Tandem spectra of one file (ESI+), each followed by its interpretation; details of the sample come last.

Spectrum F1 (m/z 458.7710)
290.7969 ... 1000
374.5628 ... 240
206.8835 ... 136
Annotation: Reads as inorganic or metal-containing ion. A better scan would help confirm this. Elutes at 692 s. Energy setting: 35.

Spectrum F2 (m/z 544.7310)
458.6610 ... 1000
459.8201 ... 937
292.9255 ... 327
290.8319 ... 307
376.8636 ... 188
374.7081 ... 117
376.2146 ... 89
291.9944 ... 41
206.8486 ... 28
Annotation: Reads as inorganic or metal-containing ion. Elutes at 694 s. Energy setting: 35.

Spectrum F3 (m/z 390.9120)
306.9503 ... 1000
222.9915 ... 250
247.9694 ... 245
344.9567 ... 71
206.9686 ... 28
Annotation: Reads as inorganic or metal-containing ion. Elutes at 702 s. Energy setting: 35.

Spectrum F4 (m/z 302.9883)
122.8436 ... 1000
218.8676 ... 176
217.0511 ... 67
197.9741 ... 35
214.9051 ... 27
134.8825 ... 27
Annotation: Reads as inorganic or metal-containing ion. Elutes at 700 s. Energy setting: 35.

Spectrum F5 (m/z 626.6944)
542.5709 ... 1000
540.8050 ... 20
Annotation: Reads as inorganic or metal-containing ion. Elutes at 698 s. Energy setting: 35.

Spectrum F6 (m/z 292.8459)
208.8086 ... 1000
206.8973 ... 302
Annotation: Reads as inorganic or metal-containing ion. Elutes at 697 s. Energy setting: 35.

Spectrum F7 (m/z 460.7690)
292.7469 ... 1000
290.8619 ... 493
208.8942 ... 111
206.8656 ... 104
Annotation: Reads as inorganic or metal-containing ion. Elutes at 695 s. Energy setting: 35.

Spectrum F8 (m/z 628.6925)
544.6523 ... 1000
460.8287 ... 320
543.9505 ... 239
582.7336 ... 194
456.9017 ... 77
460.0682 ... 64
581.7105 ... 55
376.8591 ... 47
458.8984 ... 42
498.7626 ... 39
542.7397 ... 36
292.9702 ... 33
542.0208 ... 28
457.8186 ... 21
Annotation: Reads as inorganic or metal-containing ion. Elutes at 701 s. Energy setting: 35.

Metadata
Listed for the study as a whole: Petroselinum crispum, blank sample
Mass spectrometer: LTQ-FT (Thermo Fisher Scientific)
Sample metadata: organism: Petroselinum crispum; tissue: shoot; cultivar: Paramount
Title: LC-MS analysis of parsley
